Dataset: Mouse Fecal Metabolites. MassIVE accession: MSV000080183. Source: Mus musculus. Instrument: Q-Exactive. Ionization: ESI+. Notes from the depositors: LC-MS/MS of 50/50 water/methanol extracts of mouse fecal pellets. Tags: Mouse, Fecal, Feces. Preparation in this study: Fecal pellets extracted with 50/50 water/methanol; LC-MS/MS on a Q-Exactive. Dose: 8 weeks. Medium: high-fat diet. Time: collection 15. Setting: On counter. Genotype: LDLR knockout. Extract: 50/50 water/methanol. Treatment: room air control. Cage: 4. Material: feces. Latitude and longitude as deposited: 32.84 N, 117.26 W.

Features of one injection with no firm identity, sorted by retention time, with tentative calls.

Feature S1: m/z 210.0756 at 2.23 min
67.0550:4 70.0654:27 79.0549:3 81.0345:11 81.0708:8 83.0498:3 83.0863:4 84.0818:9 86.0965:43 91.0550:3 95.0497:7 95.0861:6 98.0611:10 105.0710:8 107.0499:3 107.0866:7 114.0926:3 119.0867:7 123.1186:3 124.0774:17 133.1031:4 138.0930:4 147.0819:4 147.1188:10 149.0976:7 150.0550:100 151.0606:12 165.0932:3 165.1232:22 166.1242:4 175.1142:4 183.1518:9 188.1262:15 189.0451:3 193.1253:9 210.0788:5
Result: Precursor loses C2H4O2 to 150.0550. Main product ions: 150.0550 C8H8NO2+, 70.0654 C4H8N+. Best ion formula, uncertain: C10H12NO4+.

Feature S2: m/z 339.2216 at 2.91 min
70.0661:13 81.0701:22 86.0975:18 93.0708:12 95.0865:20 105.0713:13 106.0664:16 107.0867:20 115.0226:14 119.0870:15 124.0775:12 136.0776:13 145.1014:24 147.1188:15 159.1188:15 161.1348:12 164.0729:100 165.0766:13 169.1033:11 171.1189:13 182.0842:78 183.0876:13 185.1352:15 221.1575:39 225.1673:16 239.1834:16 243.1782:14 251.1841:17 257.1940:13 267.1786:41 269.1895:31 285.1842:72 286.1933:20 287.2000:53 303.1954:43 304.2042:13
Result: Fragments with one fitting formula: 145.1014 C11H13+, 107.0867 C8H11+, 95.0865 C7H11+, 86.0975 C5H12N+, 81.0701 C6H9+. Possible markers: 86.0975 (leucine or isoleucine immonium).

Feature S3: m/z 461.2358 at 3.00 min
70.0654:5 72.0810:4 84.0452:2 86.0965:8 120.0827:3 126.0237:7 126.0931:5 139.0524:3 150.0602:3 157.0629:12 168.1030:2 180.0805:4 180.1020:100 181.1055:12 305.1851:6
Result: Best ion formula, uncertain: C26H37O5S+. This ion alone may not settle the call. Some main peaks are unassigned, so the spectrum may be mixed.
